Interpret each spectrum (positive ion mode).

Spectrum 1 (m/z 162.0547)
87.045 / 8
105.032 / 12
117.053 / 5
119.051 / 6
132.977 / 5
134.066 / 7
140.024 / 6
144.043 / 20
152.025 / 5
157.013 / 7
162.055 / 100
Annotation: Best ion formula, uncertain: C9H8NO2+. Possibly formed in the source. It comes off at 88 s.

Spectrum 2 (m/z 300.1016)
85.076 / 9 <C4H9N2+>
85.106 / 13
104.078 / 17
133.101 / 11 <C10H13+>
134.063 / 19 <C5H12NOS+>
135.064 / 20
147.083 / 9 <C7H15OS+>
149.050 / 10
150.056 / 18 <C8H8NO2+>
156.015 / 18
162.061 / 10
172.207 / 11
184.050 / 12 <C10H6N3O+>
198.023 / 89 <C8H8NO3S+>
199.022 / 24
223.081 / 12
227.010 / 11
231.097 / 9
237.046 / 10
243.011 / 11
285.170 / 10
300.100 / 100 <C12H18N3O4S+ precursor>
Annotation: Likely formula C12H17N3O4S ([M+H]+, ion C12H18N3O4S+). A better scan would help confirm this. Confidence 0.71. It comes off at 92 s.

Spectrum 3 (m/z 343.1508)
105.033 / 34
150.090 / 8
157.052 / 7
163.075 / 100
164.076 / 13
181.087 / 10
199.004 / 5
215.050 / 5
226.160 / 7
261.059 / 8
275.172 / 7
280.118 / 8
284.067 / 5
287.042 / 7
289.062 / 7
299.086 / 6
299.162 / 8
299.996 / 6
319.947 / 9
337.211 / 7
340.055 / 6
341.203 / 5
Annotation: Formula candidates: C15H23N2O7+ 0.13. It comes off at 112 s.

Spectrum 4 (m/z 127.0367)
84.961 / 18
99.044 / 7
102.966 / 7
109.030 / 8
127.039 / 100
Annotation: Composition C6H7O3+; not identified further. It comes off at 118 s.

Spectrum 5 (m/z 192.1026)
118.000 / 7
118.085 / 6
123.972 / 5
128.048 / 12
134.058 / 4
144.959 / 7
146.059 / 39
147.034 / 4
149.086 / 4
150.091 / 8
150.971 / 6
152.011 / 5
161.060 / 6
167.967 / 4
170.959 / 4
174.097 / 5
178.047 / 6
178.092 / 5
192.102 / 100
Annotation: Composition C11H14NO2+; not identified further. It comes off at 122 s.

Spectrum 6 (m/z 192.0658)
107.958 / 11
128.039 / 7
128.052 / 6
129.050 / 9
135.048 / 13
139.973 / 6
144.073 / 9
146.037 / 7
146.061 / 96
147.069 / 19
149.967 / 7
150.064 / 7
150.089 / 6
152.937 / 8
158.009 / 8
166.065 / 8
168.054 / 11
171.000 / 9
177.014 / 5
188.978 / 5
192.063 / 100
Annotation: Mass differences fit CH2O2 to 146.061. Formula candidates: C10H10NO3+ 0.58. The first would be C10H9NO3 as [M+H]+. It comes off at 123 s.

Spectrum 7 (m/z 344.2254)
89.060 / 17 <C4H9O2+>
104.999 / 7
105.033 / 10 <C7H5O+>
116.068 / 6
127.025 / 8 <C2H7O6+>
133.087 / 25 <C6H13O3+>
163.076 / 100 <C10H11O2+>
164.084 / 15
173.023 / 9
201.085 / 9
205.009 / 6
208.100 / 7
212.078 / 8
227.064 / 9
241.014 / 7
263.081 / 7
264.987 / 8
291.002 / 8
303.083 / 10
327.204 / 48 <C14H31O8+ (loss of NH3)>
335.075 / 8
338.951 / 7
Annotation: [M+NH4]+ of C14H30O8; best candidate, uncertain: heptaethylene glycol, OCCOCCOCCOCCOCCOCCOCCO. A better scan would help confirm this. Confidence 0.65. It comes off at 124 s.
Structure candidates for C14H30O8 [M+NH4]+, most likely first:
- heptaethylene glycol, OCCOCCOCCOCCOCCOCCOCCO 65%
- other 35%

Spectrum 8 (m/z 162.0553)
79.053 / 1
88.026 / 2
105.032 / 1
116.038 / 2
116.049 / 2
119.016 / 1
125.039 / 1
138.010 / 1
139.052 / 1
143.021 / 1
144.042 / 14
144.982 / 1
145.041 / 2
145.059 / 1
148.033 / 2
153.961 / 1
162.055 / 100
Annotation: Likely formula C9H7NO2 ([M+H]+, ion C9H8NO2+). It comes off at 129 s.

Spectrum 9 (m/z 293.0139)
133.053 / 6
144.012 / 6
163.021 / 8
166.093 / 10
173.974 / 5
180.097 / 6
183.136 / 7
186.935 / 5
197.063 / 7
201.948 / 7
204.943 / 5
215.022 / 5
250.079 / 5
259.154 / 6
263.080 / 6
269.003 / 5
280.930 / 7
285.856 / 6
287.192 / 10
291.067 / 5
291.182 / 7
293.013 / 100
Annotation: Best ion formula, uncertain: C9H10N4NaO2S2+. A better scan would help confirm this. It comes off at 131 s.

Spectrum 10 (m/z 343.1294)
105.035 / 15 <C7H5O+>
129.102 / 4 <C6H13N2O+>
145.071 / 5
160.078 / 4
163.075 / 74 <C10H11O2+>
164.077 / 5
177.031 / 4
207.118 / 4 <C16H15+>
213.072 / 6
219.031 / 5
229.188 / 5
230.027 / 4
241.035 / 5
251.154 / 4
269.072 / 5
273.103 / 4
291.167 / 4
293.948 / 4
295.049 / 4
307.229 / 4
341.082 / 5
343.129 / 100 <C18H19N2O5+ precursor>
Annotation: Best ion formula, uncertain: C18H19N2O5+. Confidence 0.56. It comes off at 133 s.

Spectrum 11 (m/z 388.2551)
89.061 / 41 <C4H9O2+ (*CCOCCO)>
130.088 / 4
133.067 / 5
133.086 / 26 <C6H13O3+ (*CCOCCOCCO)>
137.083 / 4
141.000 / 5
157.064 / 7
177.113 / 14 <C8H17O4+ (*CCOCCOCCOCCO)>
179.004 / 5
200.135 / 4
214.903 / 5
255.063 / 6
306.961 / 5
327.200 / 5 <C14H31O8+ (*OCCOCCOCCOCCOCCOCCOCCO)>
329.165 / 4
341.154 / 4
369.109 / 4
371.187 / 19
371.228 / 100 <C16H35O9+ (loss of NH3)>
372.221 / 7 <C15H34NO9+ (loss of CH4)>
386.198 / 5
388.257 / 13 <C16H38NO9+ precursor>
Annotation: [M+NH4]+ of C16H34O9, probably Octaethylene glycol, OCCOCCOCCOCCOCCOCCOCCOCCO. Likely class: Organooxygen compounds. A better scan would help confirm this. Confidence 0.84. It comes off at 136 s.
Structure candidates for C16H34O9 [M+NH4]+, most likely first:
- Octaethylene glycol, OCCOCCOCCOCCOCCOCCOCCOCCO 84%
- other 16%

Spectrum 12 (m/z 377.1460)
82.051 / 6
86.094 / 6
89.060 / 7 <C4H9O2+>
111.043 / 6 <C6H7O2+>
136.085 / 8
143.108 / 6
149.011 / 6
149.059 / 38 <C9H9O2+>
172.085 / 15
195.131 / 8
198.070 / 8
205.117 / 6
216.078 / 15
220.202 / 6
236.129 / 8 <C13H18NO3+>
243.091 / 44
250.956 / 6
262.286 / 7
324.134 / 7
350.064 / 8
360.140 / 6
377.147 / 100 <C17H21N4O6+ precursor>
Annotation: [M+H]+ of C17H20N4O6; best candidate, uncertain: Riboflavin, Cc1cc2nc3c(=O)[nH]c(=O)nc-3n(CC(O)C(O)C(O)CO)c2cc1C. Likely class: Pteridines and derivatives. Confidence 0.58. It comes off at 136 s.
Structure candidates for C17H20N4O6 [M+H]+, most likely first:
- Riboflavin, Cc1cc2nc3c(=O)[nH]c(=O)nc-3n(CC(O)C(O)C(O)CO)c2cc1C 58%
- Cc1ccc2c(nc3c(=O)[nH]c(=O)nc-3n2CC(O)C(O)C(O)CO)c1C 10%
- other 32%

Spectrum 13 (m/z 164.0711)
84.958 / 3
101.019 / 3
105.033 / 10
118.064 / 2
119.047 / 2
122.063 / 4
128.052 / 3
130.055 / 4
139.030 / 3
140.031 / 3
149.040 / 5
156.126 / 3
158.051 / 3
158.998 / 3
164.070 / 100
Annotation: Best ion formula, uncertain: C9H10NO2+. It comes off at 139 s.

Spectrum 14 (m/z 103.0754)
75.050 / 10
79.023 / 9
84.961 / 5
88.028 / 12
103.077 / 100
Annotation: Best ion formula, uncertain: C5H11O2+. A better scan would help confirm this. It comes off at 140 s.

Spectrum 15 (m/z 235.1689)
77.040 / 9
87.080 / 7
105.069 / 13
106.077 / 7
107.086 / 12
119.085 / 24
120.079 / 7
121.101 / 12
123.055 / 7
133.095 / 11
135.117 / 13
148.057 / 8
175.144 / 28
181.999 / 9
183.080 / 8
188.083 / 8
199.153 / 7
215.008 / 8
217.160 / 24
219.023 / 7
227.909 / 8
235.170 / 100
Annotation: Low-mass fragments fit 135.117 C10H15+, 121.101 C9H13+, 119.085 C9H11+, 107.086 C8H11+. It comes off at 141 s.

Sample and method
Organism: Homo sapiens
Acquired on: impact
Sample: time: day 6; material: feces; extract: ethanol-water (9:1); clinical group: healthy; method: C18 reverse phase, ESI positive, Maxis Impact HD
Dataset: Malawi Legume Study
